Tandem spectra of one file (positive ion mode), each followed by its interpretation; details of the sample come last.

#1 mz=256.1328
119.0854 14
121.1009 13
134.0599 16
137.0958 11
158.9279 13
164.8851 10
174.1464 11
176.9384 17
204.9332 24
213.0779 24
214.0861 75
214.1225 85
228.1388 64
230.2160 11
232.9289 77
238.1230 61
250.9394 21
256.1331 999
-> Ion C16H18NO2+, likely [M+H]+ of C16H17NO2; structure open. Estimated probability 0.83. Retention time: 289 s.
Assigned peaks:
119.0854 C9H11+
121.1009 C9H13+
134.0599 C8H8NO+
137.0958 C9H13O+
213.0779 C13H11NO2+•
214.0861 C13H12NO2+ (loss of C3H6)
214.1225 C14H16NO+ (loss of C2H2O)
228.1388 C15H18NO+ (loss of CO)
238.1230 C16H16NO+ (loss of H2O)
256.1331 precursor

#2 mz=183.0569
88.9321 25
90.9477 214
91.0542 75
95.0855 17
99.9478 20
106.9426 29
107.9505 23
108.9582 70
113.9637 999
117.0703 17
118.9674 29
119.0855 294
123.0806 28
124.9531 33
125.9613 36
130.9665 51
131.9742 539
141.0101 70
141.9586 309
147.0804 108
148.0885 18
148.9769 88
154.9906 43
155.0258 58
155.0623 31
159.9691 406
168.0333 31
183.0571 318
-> Precursor loses HCl to 147.0804. Small ions: 119.0855 C9H11+, 91.0542 C7H7+. Retention time: 323 s.

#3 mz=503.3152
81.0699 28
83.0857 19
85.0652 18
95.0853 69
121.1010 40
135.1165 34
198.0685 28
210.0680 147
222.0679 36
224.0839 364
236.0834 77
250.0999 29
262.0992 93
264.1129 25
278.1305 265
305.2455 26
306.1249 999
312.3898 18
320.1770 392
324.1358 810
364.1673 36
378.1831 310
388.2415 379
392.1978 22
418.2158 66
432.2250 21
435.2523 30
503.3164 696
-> Tentative formulas, best first: C33H43O4+ (score 0.71, explains 100%). Small ions: 95.0853 C7H11+. Retention time: 445 s.

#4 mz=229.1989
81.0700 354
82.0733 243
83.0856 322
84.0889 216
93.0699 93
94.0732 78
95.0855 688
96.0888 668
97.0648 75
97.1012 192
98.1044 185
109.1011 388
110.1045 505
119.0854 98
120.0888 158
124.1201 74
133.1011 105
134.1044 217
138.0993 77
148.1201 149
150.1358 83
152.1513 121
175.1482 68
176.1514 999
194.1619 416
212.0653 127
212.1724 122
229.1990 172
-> Ion formula C13H26NO2+; adduct and structure open. What was isolated is the M+1 isotope of that ion. Retention time: 224 s.

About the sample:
Species: Homo sapiens
Instrument: Q Exactive
Clinical group: no disease reported
Material: tooth powder
Extract: methanol-water (1:1)
Method: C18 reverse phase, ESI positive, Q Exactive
Title: phase2 1000 teeth
Keywords: Teeth, Stains
